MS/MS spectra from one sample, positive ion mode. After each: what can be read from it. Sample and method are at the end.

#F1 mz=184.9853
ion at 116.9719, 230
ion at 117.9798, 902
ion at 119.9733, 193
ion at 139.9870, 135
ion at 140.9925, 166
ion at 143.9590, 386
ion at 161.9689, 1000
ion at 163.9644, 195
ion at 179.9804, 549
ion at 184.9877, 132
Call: Likely inorganic or metal-containing ion. (p = 0.80). tR 880 s.

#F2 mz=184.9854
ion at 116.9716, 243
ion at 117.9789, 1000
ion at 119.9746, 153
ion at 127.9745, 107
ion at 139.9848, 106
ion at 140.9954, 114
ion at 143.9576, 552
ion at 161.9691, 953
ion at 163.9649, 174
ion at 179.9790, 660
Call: Likely inorganic or metal-containing ion. (p = 0.80). tR 878 s.

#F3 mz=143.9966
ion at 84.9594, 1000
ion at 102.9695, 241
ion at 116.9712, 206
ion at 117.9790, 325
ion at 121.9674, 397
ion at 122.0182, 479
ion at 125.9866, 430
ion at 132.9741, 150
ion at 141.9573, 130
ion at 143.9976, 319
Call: Likely inorganic or metal-containing ion. (p = 0.80). tR 882 s.

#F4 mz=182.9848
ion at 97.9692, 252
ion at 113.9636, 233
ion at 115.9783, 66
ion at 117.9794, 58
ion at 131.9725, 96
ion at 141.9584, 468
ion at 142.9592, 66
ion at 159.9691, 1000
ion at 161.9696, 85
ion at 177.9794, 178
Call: Likely inorganic or metal-containing ion. (p = 0.80). tR 883 s.

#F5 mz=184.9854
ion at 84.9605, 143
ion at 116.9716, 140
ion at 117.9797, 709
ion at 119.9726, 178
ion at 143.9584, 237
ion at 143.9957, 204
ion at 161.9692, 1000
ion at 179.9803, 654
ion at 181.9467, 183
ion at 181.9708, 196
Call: Likely inorganic or metal-containing ion. (p = 0.80). tR 882 s.

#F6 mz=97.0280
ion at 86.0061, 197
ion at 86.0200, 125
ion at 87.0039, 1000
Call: Ion formula probably C5H5O2+. A better scan would help confirm this. Much of the strong signal is not assigned to this ion. tR 882 s.

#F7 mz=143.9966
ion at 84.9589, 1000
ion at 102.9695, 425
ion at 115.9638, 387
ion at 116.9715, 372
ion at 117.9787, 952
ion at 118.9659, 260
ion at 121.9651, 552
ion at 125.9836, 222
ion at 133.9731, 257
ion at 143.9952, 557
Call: Likely inorganic or metal-containing ion. (p = 0.80). tR 880 s.

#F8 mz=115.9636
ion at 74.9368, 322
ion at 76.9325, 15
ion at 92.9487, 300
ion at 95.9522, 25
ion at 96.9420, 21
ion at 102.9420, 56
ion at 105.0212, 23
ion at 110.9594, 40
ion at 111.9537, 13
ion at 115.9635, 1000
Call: Likely inorganic or metal-containing ion. (p = 0.80). tR 878 s.

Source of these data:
Organism or sample type: Citrus sinensis
Acquired on: maXis 4G
Preparation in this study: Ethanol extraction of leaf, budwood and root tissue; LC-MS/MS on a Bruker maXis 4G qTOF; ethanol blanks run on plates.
Sample metadata: extract: ethanol; material: Leaf; strain: Hamlin scion
Data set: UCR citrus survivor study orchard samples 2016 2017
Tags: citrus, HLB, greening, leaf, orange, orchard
